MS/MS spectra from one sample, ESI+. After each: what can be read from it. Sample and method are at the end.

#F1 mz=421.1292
{361.1080,100 C22H17O5+ (C2H4O2 lost); 362.1119,23; 421.1285,22 precursor; 303.0669,9 C19H11O4+; 317.1177,8 C21H17O3+; 346.0856,7; 363.1129,3; 304.0701,3}
Call: Ion C24H21O7+, likely [M+H]+ of C24H20O7; structure open. RT 5.6 min.
Chance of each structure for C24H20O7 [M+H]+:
COc1cc2c(c3oc(-c4ccccc4)cc(=O)c13)C(=CC(C)(C)OC(C)=O)C(=O)O2, p=0.13
Glabratephrin, CC(=O)OC1C(C)(C)OC(=O)C12COc1ccc3c(=O)cc(-c4ccccc4)oc3c12, p=0.06
other, p=0.81

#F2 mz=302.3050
{302.3056,100 precursor; 284.2973,22 C18H38NO+ (H2O lost); 102.0928,8 C5H12NO+; 88.0766,6 C4H10NO+; 93.0691,6; 135.1165,6 C10H15+; 285.2971,6; 121.1033,6; 157.1006,5; 91.0552,4; 202.1095,4; 106.0864,4 C4H12NO2+; 105.0700,4; 137.0564,4}
Call: Ion formula C18H40NO2+; adduct and structure open. This scan alone may not settle the call. RT 5.9 min.
Chance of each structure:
stearic acid, CCCCCCCCCCCCCCCCCC(=O)O as [M+NH4]+, p=0.30
2,2'-(Tetradecylimino)diethanol, CCCCCCCCCCCCCCN(CCO)CCO as [M+H]+, p=0.19
other, p=0.51

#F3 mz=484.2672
{299.2574,100 C18H35O3+; 300.2601,19; 155.0105,18 C3H8O5P+; 159.1200,13; 312.2542,12 C18H34NO3+; 173.0212,11 C3H10O6P+; 88.0398,10 C3H6NO2+; 130.0500,9 C5H8NO3+; 109.1006,9 C8H13+; 98.9853,8 H4O4P+; 187.0730,8 C5H16O5P+; 481.2823,7; 123.1179,7 C9H15+; 181.0827,7; 465.2922,7; 95.0883,7; 467.3136,7; 469.3243,7; 105.0688,6; 295.1522,6; 93.0707,6 C7H9+; 266.2475,6 C17H32NO+}
Call: A weak lead: LPS 15:0, C21H42NO9P, [M+H]+. RT 6.0 min.

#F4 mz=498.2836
{313.2755,100 C19H37O3+; 314.2763,25; 155.0100,21 C3H8O5P+; 123.0430,18; 237.1120,12 C13H17O4+; 496.3423,12; 495.3409,11; 137.0607,9 C8H9O2+; 326.2693,9 C19H36NO3+; 95.0860,9 C7H11+; 173.0200,8; 481.2891,8; 106.0485,7; 181.0847,7; 163.0742,7; 107.0862,7 C8H11+; 235.1333,7 C14H19O3+; 98.9833,7; 455.3051,6; 109.1040,6; 207.1394,6 C13H19O2+; 495.2473,6}
Call: Tentative composition C22H45NO9P+. RT 6.4 min.

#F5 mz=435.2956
{255.2108,100 C19H27+; 155.0708,94 C8H11O3+; 273.2218,94 C19H29O+; 161.1341,45 C12H17+; 256.2149,24; 147.1175,23 C11H15+; 274.2259,22; 397.3094,20; 159.1171,17 C12H15+; 111.0447,16 C6H7O2+; 173.1341,15 C13H17+; 163.1351,15; 145.1020,15 C11H13+; 253.1958,15; 157.0870,14 C8H13O3+; 173.0817,14 C8H13O4+; 415.3187,14; 89.0609,13 C4H9O2+; 121.1014,10 C9H13+; 156.0750,9; 187.1492,9 C14H19+; 101.0969,8 C6H13O+}
Call: [M+H]+ of C22H42O8; probably Bis[2-(2-butoxyethoxy)ethyl] hexandioate, CCCCOCCOCCOC(=O)CCCCC(=O)OCCOCCOCCCC or a near isomer. RT 6.6 min.
Chance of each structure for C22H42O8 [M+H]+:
Bis[2-(2-butoxyethoxy)ethyl] hexandioate, CCCCOCCOCCOC(=O)CCCCC(=O)OCCOCCOCCCC, p=0.36
bis[2-[2-(2-methylpropoxy)ethoxy]ethyl] hexanedioate, CC(C)COCCOCCOC(=O)CCCCC(=O)OCCOCCOCC(C)C, p=0.06
bis[2-(2-butoxyethoxy)ethyl] 2-methylpentanedioate, CCCCOCCOCCOC(=O)CCC(C)C(=O)OCCOCCOCCCC, p=0.04
other, p=0.54

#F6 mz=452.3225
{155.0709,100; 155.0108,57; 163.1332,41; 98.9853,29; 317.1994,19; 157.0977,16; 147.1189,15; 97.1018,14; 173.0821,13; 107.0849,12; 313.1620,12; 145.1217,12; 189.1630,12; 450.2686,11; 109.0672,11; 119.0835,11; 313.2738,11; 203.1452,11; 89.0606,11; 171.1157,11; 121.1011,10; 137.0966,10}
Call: Tentative composition C22H46NO8+. RT 6.6 min.

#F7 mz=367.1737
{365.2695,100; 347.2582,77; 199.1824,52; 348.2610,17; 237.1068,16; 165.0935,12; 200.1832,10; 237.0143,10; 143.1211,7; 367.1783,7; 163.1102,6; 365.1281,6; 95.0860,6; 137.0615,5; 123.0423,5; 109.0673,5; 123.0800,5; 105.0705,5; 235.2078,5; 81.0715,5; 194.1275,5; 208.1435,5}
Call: Tentative composition C17H28NaO7+. The call may need more than this one scan. Much of the strong signal is not assigned to this ion. RT 6.7 min.

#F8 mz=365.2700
{365.2704,100 precursor; 347.2583,61 C22H35O3+ (H2O lost); 348.2614,20; 199.1811,19; 111.0432,8; 95.0859,7 C7H11+; 165.0905,6; 123.0422,6; 179.1071,6 C11H15O2+; 137.0986,6; 137.0588,6; 309.1315,5; 163.1103,5; 363.2500,5; 181.1199,5; 193.0815,5; 135.0824,5; 121.0631,5; 126.0328,5; 147.1181,4 C11H15+; 194.0100,4; 107.0850,4 C8H11+}
Call: Tentative composition C22H37O4+. RT 6.7 min.

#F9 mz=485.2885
{313.2747,100 C19H37O3+; 314.2775,23; 155.0113,12 C3H8O5P+; 98.9835,12; 173.0226,7 C3H10O6P+; 483.3456,5; 95.0848,4; 239.2372,4; 313.2316,4; 483.3113,3; 315.2769,3; 137.0959,3; 109.1008,3; 149.1314,2; 419.1618,2; 123.1158,2; 81.0715,2}
Call: A weak lead: LPG 16:0, C22H45O9P, [M+H]+. This scan alone may not settle the call. RT 6.7 min.

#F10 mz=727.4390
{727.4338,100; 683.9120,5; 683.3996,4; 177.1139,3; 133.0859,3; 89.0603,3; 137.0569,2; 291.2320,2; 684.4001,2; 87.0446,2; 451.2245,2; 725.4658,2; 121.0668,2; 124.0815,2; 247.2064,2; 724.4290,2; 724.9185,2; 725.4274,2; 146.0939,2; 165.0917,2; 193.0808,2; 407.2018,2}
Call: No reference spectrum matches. No confident formula. Fragments with one fitting formula: 89.0603 C4H9O2+, 87.0446 C4H7O2+. Possible markers: 89.0603 (polyethylene glycol unit). RT 6.9 min.

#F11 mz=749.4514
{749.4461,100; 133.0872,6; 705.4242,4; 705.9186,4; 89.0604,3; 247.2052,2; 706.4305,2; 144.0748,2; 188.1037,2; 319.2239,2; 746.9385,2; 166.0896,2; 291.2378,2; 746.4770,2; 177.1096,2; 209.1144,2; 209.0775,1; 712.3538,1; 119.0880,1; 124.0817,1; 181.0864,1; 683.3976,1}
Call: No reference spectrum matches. No confident formula. Fragments with one fitting formula: 133.0872 C6H13O3+, 89.0604 C4H9O2+. Possible markers: 133.0872 (polyethylene glycol unit), 89.0604 (polyethylene glycol unit). RT 6.9 min.

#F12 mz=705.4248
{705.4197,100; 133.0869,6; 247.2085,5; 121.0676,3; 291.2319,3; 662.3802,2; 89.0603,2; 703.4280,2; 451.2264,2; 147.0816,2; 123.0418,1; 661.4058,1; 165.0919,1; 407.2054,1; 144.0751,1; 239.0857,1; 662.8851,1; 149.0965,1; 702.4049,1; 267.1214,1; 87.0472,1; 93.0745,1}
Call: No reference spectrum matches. No confident formula. Fragments with one fitting formula: 133.0869 C6H13O3+, 89.0603 C4H9O2+. Possible markers: 133.0869 (polyethylene glycol unit), 89.0603 (polyethylene glycol unit). RT 6.9 min.

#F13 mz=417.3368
{399.3304,100; 147.1184,73 C11H15+; 273.2223,67 C19H29O+; 255.2146,62; 159.1178,50 C12H15+; 135.1170,46 C10H15+; 119.0853,46 C9H11+; 107.0852,44 C8H11+; 161.1301,41; 149.1311,41; 133.1015,40 C10H13+; 199.1480,38 C15H19+; 257.2273,34 C19H29+; 109.1034,34; 397.3102,32; 121.1023,31 C9H13+; 215.1833,30; 145.1032,30; 123.1184,29 C9H15+; 81.0701,29 C6H9+; 201.1637,27 C15H21+; 131.0883,26}
Call: Ion formula C27H45O3+; adduct and structure open. Likely class: Steroids and steroid derivatives. RT 7.0 min.

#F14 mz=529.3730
{527.3383,100; 121.0652,92 C8H9O+; 165.0911,90 C10H13O2+; 291.2381,80; 147.0808,69 C10H11O+; 341.3057,63 C21H41O3+; 133.0853,49; 89.0605,39; 123.0803,37 C8H11O+; 107.0491,31 C7H7O+; 209.1179,30 C12H17O3+; 247.2044,27; 181.0872,26 C10H13O3+; 513.3792,26; 149.1359,25; 193.1250,24; 248.2135,24 C17H28O+•; 237.1118,24 C13H17O4+; 119.0835,22; 341.2066,22; 147.0029,22}
Call: Tentative composition C29H53O8+. RT 7.1 min.
Chance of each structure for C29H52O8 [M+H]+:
CCCCCCCCCc1ccc(OCCOCCOCCOCCOCCOCCOCCO)cc1, p=0.39
other, p=0.61

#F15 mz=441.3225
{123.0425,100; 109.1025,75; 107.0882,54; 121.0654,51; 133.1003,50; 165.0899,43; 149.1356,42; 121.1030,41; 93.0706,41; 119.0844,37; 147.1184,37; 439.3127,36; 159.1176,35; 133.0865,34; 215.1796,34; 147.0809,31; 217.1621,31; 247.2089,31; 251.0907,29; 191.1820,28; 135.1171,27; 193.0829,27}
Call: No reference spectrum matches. No confident formula. Fragments with one fitting formula: 159.1176 C12H15+, 147.1184 C11H15+, 135.1171 C10H15+, 109.1025 C8H13+, 93.0706 C7H9+. RT 7.1 min.

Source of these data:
Source: Ceratotherium simum simum
Instrument: maXis
Preparation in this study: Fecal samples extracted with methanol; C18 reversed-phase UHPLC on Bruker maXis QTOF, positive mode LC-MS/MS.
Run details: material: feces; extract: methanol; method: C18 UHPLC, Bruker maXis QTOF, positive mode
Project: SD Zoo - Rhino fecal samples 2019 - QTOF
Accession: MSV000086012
